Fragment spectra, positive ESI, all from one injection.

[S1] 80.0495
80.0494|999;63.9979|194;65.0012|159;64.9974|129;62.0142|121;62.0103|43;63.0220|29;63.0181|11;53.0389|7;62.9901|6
Tentative composition C5H6N+. tR 144 s.

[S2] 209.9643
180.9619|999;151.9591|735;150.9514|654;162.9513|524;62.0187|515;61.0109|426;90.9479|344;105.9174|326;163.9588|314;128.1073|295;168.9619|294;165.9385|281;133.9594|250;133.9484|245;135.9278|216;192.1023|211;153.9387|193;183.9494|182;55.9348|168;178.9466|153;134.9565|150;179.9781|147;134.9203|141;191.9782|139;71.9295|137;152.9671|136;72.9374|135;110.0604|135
Likely inorganic or metal-containing ion. tR 144 s.

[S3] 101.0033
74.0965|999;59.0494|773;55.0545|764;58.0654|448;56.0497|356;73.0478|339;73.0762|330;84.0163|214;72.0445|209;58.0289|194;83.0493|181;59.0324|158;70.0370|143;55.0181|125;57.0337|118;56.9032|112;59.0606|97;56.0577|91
Ion formula C2H6NaOS+; adduct and structure open. This ion alone may not settle the call. tR 146 s.

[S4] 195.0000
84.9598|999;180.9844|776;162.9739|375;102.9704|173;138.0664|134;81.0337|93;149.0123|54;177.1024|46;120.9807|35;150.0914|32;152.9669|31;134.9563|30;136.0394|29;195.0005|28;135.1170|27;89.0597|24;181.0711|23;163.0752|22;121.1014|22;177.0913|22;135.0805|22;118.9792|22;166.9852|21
Likely inorganic or metal-containing ion. tR 146 s.

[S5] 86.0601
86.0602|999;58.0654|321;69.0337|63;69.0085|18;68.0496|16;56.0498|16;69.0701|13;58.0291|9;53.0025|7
Ion formula C4H8NO+; adduct and structure open. A better scan would help confirm this. tR 154 s.
Assigned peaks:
  56.0498 = C3H6N+ (CH2O lost)
  58.0654 = C3H8N+ (CO lost)
  68.0496 = C4H6N+ (H2O lost)
  69.0337 = C4H5O+ (NH3 lost)
  86.0602 = C4H8NO+ (precursor)

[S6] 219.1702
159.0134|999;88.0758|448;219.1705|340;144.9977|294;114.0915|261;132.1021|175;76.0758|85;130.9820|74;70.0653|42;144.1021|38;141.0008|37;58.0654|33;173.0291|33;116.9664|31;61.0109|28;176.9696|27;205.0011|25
Ion formula C10H23N2O3+; adduct and structure open. A better scan would help confirm this. tR 155 s.

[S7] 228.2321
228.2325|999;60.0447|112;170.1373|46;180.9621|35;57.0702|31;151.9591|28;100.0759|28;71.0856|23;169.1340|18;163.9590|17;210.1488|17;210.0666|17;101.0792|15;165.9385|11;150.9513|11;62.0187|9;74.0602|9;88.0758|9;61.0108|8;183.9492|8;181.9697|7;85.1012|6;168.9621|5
Ion C14H30NO+, likely [M+H]+ of C14H29NO; structure open. tR 156 s.

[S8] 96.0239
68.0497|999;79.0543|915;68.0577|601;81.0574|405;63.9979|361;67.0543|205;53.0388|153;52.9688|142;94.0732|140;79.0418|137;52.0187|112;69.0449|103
Precursor loses CH4O to 63.9979. No formula scored well. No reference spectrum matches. tR 161 s.

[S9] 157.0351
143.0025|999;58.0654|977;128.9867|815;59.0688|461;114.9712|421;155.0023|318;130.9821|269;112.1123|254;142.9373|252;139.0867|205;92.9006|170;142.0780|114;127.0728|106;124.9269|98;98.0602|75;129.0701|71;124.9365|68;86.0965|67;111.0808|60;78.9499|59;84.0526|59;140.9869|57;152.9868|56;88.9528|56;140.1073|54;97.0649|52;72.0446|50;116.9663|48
Tentative composition C4H13O2S2+. This ion alone may not settle the call. tR 172 s.

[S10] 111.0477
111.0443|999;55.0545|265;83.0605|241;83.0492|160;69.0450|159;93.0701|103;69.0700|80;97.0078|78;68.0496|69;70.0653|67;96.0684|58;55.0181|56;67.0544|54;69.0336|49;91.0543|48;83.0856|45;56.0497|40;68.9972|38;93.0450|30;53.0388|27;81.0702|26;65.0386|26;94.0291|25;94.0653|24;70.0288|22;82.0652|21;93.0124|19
No formula scored well. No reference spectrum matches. tR 175 s.

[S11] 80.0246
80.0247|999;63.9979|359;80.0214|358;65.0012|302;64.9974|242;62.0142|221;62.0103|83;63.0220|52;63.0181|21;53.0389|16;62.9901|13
Ion formula C2H7OS+; adduct and structure open. What was isolated is the M+1 isotope of that ion. tR 175 s.

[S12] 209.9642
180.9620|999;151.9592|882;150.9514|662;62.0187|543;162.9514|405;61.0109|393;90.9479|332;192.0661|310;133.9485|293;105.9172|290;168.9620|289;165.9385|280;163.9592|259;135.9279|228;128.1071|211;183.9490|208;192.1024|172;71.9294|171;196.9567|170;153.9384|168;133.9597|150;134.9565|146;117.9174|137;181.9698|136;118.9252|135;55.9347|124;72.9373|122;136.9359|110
Likely inorganic or metal-containing ion. tR 180 s.

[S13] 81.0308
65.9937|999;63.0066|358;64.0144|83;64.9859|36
Tentative composition C3H6NaO+. This ion alone may not settle the call. tR 186 s.

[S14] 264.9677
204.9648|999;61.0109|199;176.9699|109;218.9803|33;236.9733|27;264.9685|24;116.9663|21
Likely inorganic or metal-containing ion. tR 194 s.

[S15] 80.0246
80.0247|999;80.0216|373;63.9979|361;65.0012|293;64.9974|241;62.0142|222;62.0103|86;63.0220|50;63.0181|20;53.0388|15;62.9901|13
Ion formula C2H7OS+; adduct and structure open. What was isolated is the M+1 isotope of that ion. tR 196 s.

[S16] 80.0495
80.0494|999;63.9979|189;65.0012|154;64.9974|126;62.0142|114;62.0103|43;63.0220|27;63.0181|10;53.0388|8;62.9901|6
Tentative composition C5H6N+. tR 197 s.

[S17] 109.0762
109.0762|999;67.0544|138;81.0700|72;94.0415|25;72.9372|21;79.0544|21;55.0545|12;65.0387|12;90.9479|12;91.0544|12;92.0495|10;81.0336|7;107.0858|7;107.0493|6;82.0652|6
Ion C6H9N2+, likely [M+H]+ of C6H8N2; structure open. tR 199 s.

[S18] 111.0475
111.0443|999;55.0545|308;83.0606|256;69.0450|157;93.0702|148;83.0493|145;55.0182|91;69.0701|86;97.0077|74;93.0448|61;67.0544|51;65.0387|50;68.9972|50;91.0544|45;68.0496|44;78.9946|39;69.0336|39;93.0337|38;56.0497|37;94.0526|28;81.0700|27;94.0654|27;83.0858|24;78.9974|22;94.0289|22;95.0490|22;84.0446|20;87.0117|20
No formula scored well. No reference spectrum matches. tR 202 s.

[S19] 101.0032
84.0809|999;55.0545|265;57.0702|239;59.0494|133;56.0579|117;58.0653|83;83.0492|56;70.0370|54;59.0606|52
No formula scored well. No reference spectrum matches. tR 203 s.

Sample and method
Instrument: Q Exactive HF
Study design: Surface water samples from Luxembourgish rivers were collected roughly every four weeks and concentrated by solid-phase extraction. Extracts were screened for pharmaceuticals and their transformation products by non-target LC-HRMS. The design allows comparison of sampling year and month.
Sample: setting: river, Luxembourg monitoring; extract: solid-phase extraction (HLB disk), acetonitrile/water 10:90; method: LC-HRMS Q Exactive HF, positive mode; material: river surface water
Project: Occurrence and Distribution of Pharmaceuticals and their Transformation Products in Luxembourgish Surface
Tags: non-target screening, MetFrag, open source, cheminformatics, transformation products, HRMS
